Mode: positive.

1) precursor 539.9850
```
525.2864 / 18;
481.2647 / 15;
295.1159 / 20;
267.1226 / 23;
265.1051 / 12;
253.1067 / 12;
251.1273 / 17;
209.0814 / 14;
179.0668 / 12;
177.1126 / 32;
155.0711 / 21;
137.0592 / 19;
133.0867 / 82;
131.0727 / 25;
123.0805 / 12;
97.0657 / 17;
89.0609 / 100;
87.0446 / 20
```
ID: Low-mass fragments fit 89.0609 C4H9O2+, 87.0446 C4H7O2+. Commonly read as 89.0609 (polyethylene glycol unit), though other structures fit. No formula scored well. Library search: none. Eluted at 4.7 min.

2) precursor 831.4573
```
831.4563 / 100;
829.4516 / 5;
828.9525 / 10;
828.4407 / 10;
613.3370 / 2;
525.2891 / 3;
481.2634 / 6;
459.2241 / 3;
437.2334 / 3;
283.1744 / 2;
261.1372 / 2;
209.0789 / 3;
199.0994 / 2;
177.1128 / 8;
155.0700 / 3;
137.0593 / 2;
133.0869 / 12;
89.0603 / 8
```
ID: Low-mass fragments fit 89.0603 C4H9O2+. Commonly read as 89.0603 (polyethylene glycol unit), though other structures fit. No formula scored well. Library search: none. Eluted at 4.7 min.

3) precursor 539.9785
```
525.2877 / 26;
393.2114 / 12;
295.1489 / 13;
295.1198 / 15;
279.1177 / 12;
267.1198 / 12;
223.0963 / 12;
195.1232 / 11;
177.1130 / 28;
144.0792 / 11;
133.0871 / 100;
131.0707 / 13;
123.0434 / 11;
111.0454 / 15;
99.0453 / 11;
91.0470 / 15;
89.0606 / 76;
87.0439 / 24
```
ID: Low-mass fragments fit 89.0606 C4H9O2+, 87.0439 C4H7O2+. Commonly read as 89.0606 (polyethylene glycol unit), though other structures fit. No formula scored well. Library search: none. Eluted at 4.6 min.

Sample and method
Organism listed for the study: Homo sapiens
Instrument: maXis
Preparation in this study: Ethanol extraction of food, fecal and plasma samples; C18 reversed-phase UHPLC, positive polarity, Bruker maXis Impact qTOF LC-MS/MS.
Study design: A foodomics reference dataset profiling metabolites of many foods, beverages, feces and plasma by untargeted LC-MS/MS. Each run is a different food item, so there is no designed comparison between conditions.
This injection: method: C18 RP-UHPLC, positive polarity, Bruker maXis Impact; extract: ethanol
Study: CIAO C18-LC-MS/MS Positive Polarity
